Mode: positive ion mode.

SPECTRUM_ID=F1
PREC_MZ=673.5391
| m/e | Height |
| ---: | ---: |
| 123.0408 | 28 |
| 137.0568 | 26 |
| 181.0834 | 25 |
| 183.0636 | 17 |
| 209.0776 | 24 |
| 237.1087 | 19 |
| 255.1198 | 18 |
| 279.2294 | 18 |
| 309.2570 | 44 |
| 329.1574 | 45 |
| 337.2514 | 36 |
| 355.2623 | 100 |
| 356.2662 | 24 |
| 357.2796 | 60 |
The ion is C42H73O6+. It comes off at 599 s.

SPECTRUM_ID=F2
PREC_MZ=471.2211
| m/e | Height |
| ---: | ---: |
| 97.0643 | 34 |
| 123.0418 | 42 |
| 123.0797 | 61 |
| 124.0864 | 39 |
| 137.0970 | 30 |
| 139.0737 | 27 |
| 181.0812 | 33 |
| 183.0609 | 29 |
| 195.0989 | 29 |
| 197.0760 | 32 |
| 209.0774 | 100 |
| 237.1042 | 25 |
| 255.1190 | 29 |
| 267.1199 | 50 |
Small ions: 124.0864 C6H10N3+, 97.0643 C6H9O+. It comes off at 609 s.

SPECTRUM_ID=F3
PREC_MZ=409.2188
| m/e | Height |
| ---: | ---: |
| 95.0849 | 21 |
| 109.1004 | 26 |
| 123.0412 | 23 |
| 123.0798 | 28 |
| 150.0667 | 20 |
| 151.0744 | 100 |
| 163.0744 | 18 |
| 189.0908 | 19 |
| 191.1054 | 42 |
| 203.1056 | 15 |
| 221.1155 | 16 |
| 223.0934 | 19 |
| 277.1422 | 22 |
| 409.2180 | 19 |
Best ion formula, uncertain: C20H34NaO7+. This spectrum alone may not be enough to confirm it. It comes off at 584 s.
Peaks: 95.0849 C7H11+ | 109.1004 C8H13+ | 150.0667 C9H10O2+• | 151.0744 C9H11O2+ | 163.0744 C10H11O2+ | 191.1054 C12H15O2+ | 203.1056 C13H15O2+ | 221.1155 C13H17O3+ | 223.0934 C10H16NaO4+ | 409.2180 precursor

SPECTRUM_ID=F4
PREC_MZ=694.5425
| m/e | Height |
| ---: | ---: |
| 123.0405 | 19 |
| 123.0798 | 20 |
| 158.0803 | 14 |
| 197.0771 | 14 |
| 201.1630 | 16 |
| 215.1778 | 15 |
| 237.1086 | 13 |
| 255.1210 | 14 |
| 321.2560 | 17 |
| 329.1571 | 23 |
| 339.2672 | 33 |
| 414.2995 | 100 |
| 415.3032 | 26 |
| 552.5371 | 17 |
Small ions: 158.0803 C7H12NO3+. It comes off at 616 s.

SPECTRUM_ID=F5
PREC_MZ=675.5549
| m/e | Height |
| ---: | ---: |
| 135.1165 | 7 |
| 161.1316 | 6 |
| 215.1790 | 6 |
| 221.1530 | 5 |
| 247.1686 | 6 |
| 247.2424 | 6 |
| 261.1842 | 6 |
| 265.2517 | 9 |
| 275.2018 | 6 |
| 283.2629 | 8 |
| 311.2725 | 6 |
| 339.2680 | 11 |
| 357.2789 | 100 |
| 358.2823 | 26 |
Best ion formula, uncertain: C42H75O6+. A better scan would help confirm this. It comes off at 614 s.

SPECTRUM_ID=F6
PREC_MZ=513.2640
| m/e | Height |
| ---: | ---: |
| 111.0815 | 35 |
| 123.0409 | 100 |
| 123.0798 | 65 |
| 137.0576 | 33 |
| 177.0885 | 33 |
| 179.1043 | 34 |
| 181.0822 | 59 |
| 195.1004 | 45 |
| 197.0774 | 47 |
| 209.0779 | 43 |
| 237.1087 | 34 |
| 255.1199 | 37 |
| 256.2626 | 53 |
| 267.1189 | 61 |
Not annotated. It comes off at 615 s.

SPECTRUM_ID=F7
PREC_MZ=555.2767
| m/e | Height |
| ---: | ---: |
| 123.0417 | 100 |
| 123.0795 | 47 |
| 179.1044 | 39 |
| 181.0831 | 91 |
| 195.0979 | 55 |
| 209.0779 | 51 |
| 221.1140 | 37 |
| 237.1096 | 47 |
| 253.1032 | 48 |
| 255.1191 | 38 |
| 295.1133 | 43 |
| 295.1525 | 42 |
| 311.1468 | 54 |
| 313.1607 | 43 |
No confident match or formula. It comes off at 595 s.

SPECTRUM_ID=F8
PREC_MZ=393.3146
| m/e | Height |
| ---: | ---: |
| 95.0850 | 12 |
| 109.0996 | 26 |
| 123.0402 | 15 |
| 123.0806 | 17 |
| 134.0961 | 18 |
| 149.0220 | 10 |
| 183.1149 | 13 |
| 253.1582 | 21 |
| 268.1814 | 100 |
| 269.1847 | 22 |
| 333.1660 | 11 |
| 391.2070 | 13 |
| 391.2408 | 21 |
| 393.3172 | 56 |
Small ions: 149.0220 C8H5O3+, 95.0850 C7H11+. It comes off at 618 s.

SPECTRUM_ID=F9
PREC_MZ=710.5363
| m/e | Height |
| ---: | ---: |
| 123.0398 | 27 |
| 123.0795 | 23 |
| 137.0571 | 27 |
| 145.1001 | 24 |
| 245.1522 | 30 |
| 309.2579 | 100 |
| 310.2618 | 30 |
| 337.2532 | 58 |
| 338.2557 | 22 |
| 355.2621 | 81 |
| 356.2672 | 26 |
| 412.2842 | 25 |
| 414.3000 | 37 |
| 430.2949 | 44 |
Best ion formula, uncertain: C44H72NO6+. A better scan would help confirm this. It comes off at 612 s.

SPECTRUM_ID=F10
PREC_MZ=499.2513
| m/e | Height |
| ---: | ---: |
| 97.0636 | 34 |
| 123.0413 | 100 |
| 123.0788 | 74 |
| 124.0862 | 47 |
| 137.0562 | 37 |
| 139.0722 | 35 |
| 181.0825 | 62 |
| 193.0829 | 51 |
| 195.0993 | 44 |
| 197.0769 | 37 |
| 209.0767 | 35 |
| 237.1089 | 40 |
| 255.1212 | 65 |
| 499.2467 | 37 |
Best ion formula, uncertain: C23H40NaO10+. It comes off at 629 s.
Peaks: 97.0636 C6H9O+ | 139.0722 C6H12NaO2+ | 193.0829 C9H14NaO3+ | 499.2467 precursor

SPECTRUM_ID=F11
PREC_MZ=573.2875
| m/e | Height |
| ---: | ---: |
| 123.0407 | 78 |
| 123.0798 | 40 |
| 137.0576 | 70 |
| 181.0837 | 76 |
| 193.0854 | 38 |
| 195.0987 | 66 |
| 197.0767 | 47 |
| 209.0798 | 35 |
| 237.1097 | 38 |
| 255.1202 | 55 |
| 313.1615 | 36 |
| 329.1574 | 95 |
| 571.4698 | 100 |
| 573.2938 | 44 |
Unknown. It comes off at 589 s.

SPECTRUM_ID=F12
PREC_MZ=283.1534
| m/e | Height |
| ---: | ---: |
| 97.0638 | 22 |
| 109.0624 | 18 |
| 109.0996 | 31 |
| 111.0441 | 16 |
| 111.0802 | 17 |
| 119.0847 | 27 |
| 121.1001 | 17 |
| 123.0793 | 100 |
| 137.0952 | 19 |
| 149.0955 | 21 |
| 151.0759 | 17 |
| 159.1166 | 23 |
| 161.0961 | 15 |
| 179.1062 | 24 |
Likely artemisinin, CC1CCC2C(C)C(=O)OC3OC4(C)CCC1C32OO4 (C15H22O5, [M+H]+). It comes off at 608 s.
Peaks: 97.0638 C6H9O+ | 109.0996 C8H13+ | 111.0441 C6H7O2+ | 111.0802 C7H11O+ | 119.0847 C9H11+ | 137.0952 C9H13O+ | 149.0955 C10H13O+ | 159.1166 C12H15+ | 179.1062 C11H15O2+
Candidates for C15H22O5 [M+H]+, with the chance of each: artemisinin, CC1CCC2C(C)C(=O)OC3OC4(C)CCC1C32OO4 (71%) | CC1CCC2CC(=O)OC3(C)OC4(C)CCC1C23OO4 (5%) | CC1CCC23OOC(C)(O2)C2OC3(C1)C(C)C(=O)C2C (4%) | CC1COC2OC3(C)CCC4C(C)C(=O)CC1C24OO3 (3%) | something else (17%)

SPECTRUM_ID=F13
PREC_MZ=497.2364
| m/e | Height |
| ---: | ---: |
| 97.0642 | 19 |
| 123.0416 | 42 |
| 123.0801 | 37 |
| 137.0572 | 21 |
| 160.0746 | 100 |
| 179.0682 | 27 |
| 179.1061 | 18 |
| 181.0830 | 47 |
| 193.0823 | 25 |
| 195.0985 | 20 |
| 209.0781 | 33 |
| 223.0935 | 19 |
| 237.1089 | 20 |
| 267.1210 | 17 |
Small ions: 97.0642 C6H9O+. It comes off at 597 s.

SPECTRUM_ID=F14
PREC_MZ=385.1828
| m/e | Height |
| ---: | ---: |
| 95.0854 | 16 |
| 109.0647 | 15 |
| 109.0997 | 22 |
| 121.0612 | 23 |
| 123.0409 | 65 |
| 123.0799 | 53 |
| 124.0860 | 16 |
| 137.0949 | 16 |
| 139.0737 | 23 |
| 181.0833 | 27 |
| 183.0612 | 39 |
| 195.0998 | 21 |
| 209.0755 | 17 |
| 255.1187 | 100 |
C17H30NaO8+; most likely C17H30O8 as [M+Na]+. No structure assigned. A better scan would help confirm this. It comes off at 619 s.
Peaks: 95.0854 C7H11+ | 109.0647 C7H9O+ | 109.0997 C8H13+ | 121.0612 C6H10NaO+ | 137.0949 C9H13O+ | 139.0737 C8H11O2+ | 183.0612 C7H12NaO4+

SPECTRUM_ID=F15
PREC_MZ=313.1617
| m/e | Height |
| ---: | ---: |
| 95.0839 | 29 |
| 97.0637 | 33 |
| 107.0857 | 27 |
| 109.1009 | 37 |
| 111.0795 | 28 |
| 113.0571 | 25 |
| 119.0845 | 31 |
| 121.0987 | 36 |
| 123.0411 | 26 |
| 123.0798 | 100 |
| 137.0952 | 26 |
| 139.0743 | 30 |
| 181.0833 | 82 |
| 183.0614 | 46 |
Best ion formula, uncertain: C14H26NaO6+. Another ion of the same compound would help confirm this. It comes off at 615 s.
Peaks: 95.0839 C7H11+ | 97.0637 C6H9O+ | 107.0857 C8H11+ | 109.1009 C8H13+ | 111.0795 C7H11O+ | 113.0571 C4H10NaO2+ | 119.0845 C9H11+ | 137.0952 C9H13O+ | 139.0743 C8H11O2+ | 183.0614 C7H12NaO4+

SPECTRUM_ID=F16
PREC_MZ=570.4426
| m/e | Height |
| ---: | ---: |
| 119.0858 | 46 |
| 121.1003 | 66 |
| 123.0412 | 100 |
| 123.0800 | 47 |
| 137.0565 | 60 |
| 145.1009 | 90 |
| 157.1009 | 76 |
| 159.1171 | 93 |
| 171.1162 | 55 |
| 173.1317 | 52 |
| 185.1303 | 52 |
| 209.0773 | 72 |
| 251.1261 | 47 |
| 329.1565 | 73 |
Small ions: 173.1317 C13H17+, 171.1162 C13H15+. It comes off at 604 s.

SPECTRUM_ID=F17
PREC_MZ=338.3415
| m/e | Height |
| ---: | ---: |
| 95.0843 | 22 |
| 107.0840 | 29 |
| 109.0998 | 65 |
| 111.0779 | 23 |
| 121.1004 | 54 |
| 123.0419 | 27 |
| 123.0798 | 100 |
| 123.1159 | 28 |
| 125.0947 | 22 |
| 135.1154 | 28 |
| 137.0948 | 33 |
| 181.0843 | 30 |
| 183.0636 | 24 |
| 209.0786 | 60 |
Best ion formula, uncertain: C22H44NO+. It comes off at 612 s.
Peaks: 95.0843 C7H11+ | 107.0840 C8H11+ | 109.0998 C8H13+ | 123.1159 C9H15+ | 125.0947 C8H13O+ | 135.1154 C10H15+ | 137.0948 C9H13O+

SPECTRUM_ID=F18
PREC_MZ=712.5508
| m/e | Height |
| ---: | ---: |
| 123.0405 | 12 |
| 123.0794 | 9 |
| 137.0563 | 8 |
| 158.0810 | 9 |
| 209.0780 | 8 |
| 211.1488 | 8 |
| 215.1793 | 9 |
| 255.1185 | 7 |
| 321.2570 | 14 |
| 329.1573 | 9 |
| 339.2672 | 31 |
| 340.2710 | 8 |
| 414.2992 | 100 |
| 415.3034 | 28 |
Best ion formula, uncertain: C44H74NO6+. A better scan would help confirm this. It comes off at 627 s.

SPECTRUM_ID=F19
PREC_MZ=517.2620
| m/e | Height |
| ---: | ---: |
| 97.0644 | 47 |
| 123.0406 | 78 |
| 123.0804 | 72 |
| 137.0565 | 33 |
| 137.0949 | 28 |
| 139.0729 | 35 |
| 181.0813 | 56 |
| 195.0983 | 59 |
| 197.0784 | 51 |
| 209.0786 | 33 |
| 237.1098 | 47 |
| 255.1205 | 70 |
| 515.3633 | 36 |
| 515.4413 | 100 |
Small ions: 137.0949 C9H13O+, 97.0644 C6H9O+. It comes off at 618 s.

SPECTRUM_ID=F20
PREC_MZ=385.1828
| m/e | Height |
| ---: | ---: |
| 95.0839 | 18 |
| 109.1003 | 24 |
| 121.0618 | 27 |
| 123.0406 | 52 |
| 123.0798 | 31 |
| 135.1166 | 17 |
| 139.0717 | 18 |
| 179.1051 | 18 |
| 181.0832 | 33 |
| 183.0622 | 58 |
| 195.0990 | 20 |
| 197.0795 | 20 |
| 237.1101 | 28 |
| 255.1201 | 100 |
Small ions: 109.1003 C8H13+. It comes off at 588 s.

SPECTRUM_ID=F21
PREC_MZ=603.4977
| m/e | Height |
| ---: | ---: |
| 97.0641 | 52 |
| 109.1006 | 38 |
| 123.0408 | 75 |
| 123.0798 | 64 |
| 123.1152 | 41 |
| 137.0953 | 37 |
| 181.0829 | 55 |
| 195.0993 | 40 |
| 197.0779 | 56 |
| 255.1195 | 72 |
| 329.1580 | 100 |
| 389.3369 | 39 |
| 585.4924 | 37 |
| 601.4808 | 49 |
Small ions: 137.0953 C9H13O+, 109.1006 C8H13+, 97.0641 C6H9O+. It comes off at 622 s.

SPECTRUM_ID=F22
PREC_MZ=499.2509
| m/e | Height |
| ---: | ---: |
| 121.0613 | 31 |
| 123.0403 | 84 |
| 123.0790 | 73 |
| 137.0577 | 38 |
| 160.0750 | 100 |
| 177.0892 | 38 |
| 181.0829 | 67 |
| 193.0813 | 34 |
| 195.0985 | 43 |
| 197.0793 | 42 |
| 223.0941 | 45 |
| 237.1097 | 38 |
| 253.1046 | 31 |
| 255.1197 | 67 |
Best ion formula, uncertain: C23H40NaO10+. It comes off at 598 s.
Peaks: 121.0613 C6H10NaO+ | 177.0892 C11H13O2+ | 193.0813 C9H14NaO3+ | 223.0941 C12H15O4+ | 253.1046 C13H17O5+

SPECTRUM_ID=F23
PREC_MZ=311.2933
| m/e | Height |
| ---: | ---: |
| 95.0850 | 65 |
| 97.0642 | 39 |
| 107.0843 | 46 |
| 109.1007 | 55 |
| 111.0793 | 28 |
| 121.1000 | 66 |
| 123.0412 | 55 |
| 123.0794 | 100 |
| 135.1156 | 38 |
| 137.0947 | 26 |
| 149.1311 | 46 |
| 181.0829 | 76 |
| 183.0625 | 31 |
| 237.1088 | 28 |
C20H39O2+; most likely C20H38O2 as [M+H]+. No structure assigned. It comes off at 604 s.
Peaks: 95.0850 C7H11+ | 97.0642 C6H9O+ | 107.0843 C8H11+ | 109.1007 C8H13+ | 111.0793 C7H11O+ | 135.1156 C10H15+ | 137.0947 C9H13O+ | 149.1311 C11H17+

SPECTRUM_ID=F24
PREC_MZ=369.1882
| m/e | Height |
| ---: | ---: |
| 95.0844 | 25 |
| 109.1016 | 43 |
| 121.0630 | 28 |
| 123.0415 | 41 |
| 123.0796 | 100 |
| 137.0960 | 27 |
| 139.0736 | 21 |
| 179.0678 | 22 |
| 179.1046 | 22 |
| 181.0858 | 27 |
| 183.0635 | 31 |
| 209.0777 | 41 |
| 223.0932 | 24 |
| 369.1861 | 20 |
Best ion formula, uncertain: C17H30NaO7+. Another ion of the same compound would help confirm this. It comes off at 607 s.
Peaks: 95.0844 C7H11+ | 137.0960 C9H13O+ | 139.0736 C8H11O2+ | 179.1046 C11H15O2+ | 183.0635 C9H11O4+ | 223.0932 C10H16NaO4+ | 369.1861 precursor

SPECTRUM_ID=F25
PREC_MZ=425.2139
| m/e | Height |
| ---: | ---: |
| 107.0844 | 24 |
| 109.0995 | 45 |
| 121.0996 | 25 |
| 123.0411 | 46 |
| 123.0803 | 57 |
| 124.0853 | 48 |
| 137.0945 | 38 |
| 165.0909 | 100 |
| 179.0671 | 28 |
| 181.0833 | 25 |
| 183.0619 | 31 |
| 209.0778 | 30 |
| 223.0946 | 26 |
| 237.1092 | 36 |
C20H34NaO8+; most likely C20H34O8 as [M+Na]+. No structure assigned. A better scan would help confirm this. It comes off at 629 s.
Peaks: 107.0844 C8H11+ | 109.0995 C8H13+ | 137.0945 C9H13O+ | 179.0671 C8H12NaO3+ | 183.0619 C7H12NaO4+ | 223.0946 C12H15O4+

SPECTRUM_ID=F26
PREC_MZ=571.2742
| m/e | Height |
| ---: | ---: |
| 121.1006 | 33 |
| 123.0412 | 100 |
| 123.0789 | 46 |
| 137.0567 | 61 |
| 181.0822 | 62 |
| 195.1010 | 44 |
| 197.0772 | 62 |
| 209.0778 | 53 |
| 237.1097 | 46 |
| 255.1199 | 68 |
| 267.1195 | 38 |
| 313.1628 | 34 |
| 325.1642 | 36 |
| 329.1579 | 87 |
Unassigned. It comes off at 615 s.

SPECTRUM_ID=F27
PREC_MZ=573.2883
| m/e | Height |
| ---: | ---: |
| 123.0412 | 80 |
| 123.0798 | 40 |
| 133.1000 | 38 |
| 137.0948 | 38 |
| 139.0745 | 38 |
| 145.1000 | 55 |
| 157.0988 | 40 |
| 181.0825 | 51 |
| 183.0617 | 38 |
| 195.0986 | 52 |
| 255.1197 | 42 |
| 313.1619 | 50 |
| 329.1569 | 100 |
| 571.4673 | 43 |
Small ions: 145.1000 C11H13+, 139.0745 C8H11O2+, 137.0948 C9H13O+, 133.1000 C10H13+. It comes off at 619 s.

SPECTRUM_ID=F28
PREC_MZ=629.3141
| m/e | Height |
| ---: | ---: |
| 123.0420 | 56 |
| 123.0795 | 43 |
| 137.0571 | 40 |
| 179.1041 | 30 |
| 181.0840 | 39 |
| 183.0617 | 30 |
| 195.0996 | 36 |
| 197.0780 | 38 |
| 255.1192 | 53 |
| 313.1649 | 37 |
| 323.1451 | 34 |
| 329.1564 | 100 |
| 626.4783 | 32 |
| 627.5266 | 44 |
Unassigned. It comes off at 623 s.

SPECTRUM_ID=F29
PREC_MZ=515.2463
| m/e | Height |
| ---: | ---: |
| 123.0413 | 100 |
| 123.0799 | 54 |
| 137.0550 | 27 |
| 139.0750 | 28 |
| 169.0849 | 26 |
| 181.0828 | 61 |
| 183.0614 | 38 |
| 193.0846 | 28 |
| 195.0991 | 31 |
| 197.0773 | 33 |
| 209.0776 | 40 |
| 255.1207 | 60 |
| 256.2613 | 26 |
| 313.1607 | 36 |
Best ion formula, uncertain: C21H35N6O9+. This spectrum alone may not be enough to confirm it. It comes off at 592 s.
Peaks: 139.0750 C8H11O2+ | 169.0849 C9H13O3+ | 193.0846 C11H13O3+ | 313.1607 C12H21N6O4+

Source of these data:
Species named by the depositors: Homo sapiens
Mass spectrometer: maXis
Extract: ethanol
Method: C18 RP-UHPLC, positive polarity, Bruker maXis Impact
Data set: CIAO C18-LC-MS/MS Positive Polarity
